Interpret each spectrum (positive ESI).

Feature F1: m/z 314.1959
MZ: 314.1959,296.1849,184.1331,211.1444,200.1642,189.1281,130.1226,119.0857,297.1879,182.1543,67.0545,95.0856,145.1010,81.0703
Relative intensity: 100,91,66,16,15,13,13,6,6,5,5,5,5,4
ann: C16H28NO5+ (precursor),C16H26NO4+ loss of H2O,C10H18NO2+,-,C11H22NO2+,C13H17O+,C7H16NO+,C9H11+,-,C11H20NO+,C5H7+,C7H11+,C11H13+,C6H9+
Interpretation: Tentative composition C16H28NO5+. This spectrum alone may not be enough to confirm it. RT = 212 s

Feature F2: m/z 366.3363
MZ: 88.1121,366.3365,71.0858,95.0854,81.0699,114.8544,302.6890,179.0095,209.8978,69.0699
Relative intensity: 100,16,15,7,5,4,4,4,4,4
ann: C5H14N+,C23H44NO2+ (precursor),C5H11+,C7H11+,C6H9+,-,-,-,-,-
Interpretation: Ion C23H44NO2+, likely [M+H]+ of C23H43NO2; structure open. RT = 411 s.
Ranked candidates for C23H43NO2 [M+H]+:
48% N-pentyl-11-[(2S,3R)-3-pentyloxiran-2-yl]undec-9-enamide, CCCCCNC(=O)CCCCCCCC=CCC1OC1CCCCC
52% not listed

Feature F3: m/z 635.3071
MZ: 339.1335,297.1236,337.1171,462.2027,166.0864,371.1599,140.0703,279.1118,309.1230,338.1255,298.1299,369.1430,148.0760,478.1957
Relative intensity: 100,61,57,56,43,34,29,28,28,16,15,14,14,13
ann: C19H19N2O4+,C17H17N2O3+,C19H17N2O4+,C26H28N3O5+,C9H12NO2+,C20H23N2O5+,C7H10NO2+,C17H15N2O2+,C18H17N2O3+,C19H18N2O4+•,-,C17H23NO8+•,C9H10NO+,C26H28N3O6+
Interpretation: Ion C34H43N4O8+, likely [M+H]+ of C34H42N4O8; structure open. Likely class: Tetrapyrroles and derivatives. RT = 238 s.
Ranked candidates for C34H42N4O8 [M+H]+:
12% CCC1=C(C)C(Cc2[nH]c(C3c4[nH]c(CC5NC(=O)C(C)=C5CCO)c(C)c4C(=O)C3C(=O)OC)c(CCC(=O)O)c2C)NC1=O (in silico)
88% not listed

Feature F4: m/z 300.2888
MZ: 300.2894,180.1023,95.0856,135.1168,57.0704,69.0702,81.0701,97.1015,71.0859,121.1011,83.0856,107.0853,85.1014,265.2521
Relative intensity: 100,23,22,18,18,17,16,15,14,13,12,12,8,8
ann: C18H38NO2+ (precursor),-,C7H11+,C10H15+,C4H9+,C5H9+,C6H9+,C7H13+,C5H11+,C9H13+,C6H11+,C8H11+,C6H13+,C18H33O+ loss of H2O + NH3
Interpretation: Ion formula C18H38NO2+; adduct and structure open. RT = 306 s

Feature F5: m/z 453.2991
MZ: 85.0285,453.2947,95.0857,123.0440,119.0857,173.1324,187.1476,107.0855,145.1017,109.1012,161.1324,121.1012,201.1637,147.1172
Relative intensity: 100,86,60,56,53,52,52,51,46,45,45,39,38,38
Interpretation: Small ions: 173.1324 C13H17+, 161.1324 C12H17+, 147.1172 C11H15+, 145.1017 C11H13+, 123.0440 C7H7O2+, 121.1012 C9H13+, 119.0857 C9H11+, 109.1012 C8H13+, 107.0855 C8H11+, 95.0857 C7H11+, 85.0285 C4H5O2+. RT = 274 s

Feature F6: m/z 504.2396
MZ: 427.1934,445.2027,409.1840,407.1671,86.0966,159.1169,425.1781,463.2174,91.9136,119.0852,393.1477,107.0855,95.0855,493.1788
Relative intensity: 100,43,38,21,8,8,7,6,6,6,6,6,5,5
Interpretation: Small ions: 159.1169 C12H15+, 119.0852 C9H11+, 107.0855 C8H11+, 95.0855 C7H11+, 86.0966 C5H12N+. RT = 296 s

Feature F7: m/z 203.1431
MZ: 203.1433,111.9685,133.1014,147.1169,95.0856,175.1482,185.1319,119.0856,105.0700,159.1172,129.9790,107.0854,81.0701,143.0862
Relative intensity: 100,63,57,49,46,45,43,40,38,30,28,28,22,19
ann: C14H19O+ (precursor),-,C10H13+ loss of C4H6O,C11H15+ loss of C3H4O,C7H11+,C13H19+ loss of CO,C14H17+ loss of H2O,C9H11+ loss of C5H8O,C8H9+ loss of C6H10O,C12H15+ loss of C2H4O,-,C8H11+ loss of C6H8O,C6H9+,C11H11+ loss of C3H8O
Interpretation: Ion formula C14H19O+; adduct and structure open. RT = 354 s

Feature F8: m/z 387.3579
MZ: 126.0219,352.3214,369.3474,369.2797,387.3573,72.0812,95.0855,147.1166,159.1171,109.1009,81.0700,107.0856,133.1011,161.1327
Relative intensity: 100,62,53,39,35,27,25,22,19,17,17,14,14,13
ann: -,C22H42NO2+ loss of H2O + NH3,C22H45N2O2+ loss of H2O,-,C22H47N2O3+ (precursor),C4H10N+,C7H11+,C11H15+,C12H15+,C8H13+,C6H9+,C8H11+,C10H13+,C12H17+
Interpretation: Ion C22H47N2O3+, likely [M+H]+ of C22H46N2O3; structure open. RT = 315 s

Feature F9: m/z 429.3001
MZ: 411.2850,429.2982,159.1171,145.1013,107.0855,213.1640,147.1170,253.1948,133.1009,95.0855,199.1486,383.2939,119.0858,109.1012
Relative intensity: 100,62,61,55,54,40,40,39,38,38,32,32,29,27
ann: -,C27H41O4+ (precursor),C12H15+,C11H13+,C8H11+,C16H21+,C11H15+,C19H25+,C10H13+,C7H11+,C15H19+,C26H39O2+ loss of CH2O2,C9H11+,C8H13+
Interpretation: Ion formula C27H41O4+; adduct and structure open. RT = 316 s

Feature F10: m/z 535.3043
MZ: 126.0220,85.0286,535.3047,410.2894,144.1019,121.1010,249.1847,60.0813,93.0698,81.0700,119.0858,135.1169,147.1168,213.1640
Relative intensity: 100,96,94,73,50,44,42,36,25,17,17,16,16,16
ann: C2H8NO3S+,C4H5O2+,C25H47N2O8S+ (precursor),C23H40NO5+,C7H14NO2+,C9H13+,C16H25O2+,C3H10N+,C7H9+,C6H9+,C9H11+,C10H15+,C11H15+,C16H21+
Interpretation: Ion C25H47N2O8S+, likely [M+H]+ of C25H46N2O8S; structure open. RT = 250 s.
Ranked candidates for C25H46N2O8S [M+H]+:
18% C[N+](C)(C)CC(CC(=O)[O-])OC(=O)CCCCCCCC=CCCCCCC(=O)NCCS(=O)(=O)O (in silico)
82% not listed

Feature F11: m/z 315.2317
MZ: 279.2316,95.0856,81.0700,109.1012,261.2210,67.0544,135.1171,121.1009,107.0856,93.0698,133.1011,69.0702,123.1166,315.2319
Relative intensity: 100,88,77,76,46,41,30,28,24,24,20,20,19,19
ann: -,C7H11+,C6H9+,C8H13+,C18H29O+ loss of C3H2O,C5H7+,C10H15+,C9H13+,C8H11+,C7H9+,C10H13+,C5H9+,C9H15+,C21H31O2+ (precursor)
Interpretation: Ion formula C21H31O2+; adduct and structure open. RT = 343 s

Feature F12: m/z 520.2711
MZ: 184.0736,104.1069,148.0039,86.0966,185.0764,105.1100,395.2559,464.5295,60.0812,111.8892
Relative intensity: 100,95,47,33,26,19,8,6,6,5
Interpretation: Small ions: 104.1069 C5H14NO+, 86.0966 C5H12N+, 60.0812 C3H10N+. Possible markers: 104.1069 (choline). RT = 342 s

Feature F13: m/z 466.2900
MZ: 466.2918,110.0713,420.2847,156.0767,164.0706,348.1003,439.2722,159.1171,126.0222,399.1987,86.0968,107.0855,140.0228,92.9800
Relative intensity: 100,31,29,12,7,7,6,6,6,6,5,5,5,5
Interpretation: Mass differences fit CH2O2 to 420.2847. Small ions: 159.1171 C12H15+, 156.0767 C6H10N3O2+, 110.0713 C5H8N3+, 107.0855 C8H11+, 86.0968 C5H12N+. Possible markers: 110.0713 (histidine immonium), 86.0968 (leucine or isoleucine immonium). RT = 234 s

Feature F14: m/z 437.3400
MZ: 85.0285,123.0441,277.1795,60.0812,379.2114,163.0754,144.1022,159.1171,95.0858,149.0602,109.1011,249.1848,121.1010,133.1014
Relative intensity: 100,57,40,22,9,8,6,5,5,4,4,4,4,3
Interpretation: Small ions: 144.1022 C7H14NO2+, 123.0441 C7H7O2+, 85.0285 C4H5O2+, 60.0812 C3H10N+. Possible markers: 85.0285 (the acylcarnitine marker). RT = 255 s

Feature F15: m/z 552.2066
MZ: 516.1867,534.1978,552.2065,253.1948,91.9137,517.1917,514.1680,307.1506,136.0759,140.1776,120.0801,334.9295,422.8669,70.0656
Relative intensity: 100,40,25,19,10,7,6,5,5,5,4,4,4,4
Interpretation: Mass differences fit H2O to 534.1978, 2 H2O to 516.1867. RT = 214 s

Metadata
Species: Mus musculus
MS platform: Q Exactive
Preparation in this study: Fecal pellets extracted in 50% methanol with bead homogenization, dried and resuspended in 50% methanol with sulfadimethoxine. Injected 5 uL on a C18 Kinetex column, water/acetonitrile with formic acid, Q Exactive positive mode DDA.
Time: day -1
Strain: C57BL/6N
Method: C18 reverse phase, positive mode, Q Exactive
Material: feces
Treatment: vehicle (borate-buffered saline)
Latitude and longitude as deposited: 40.10 N, 107.25 W
Social defeat: SD
Setting: normal light:dark cycle
Title: ONR Primary - Stool
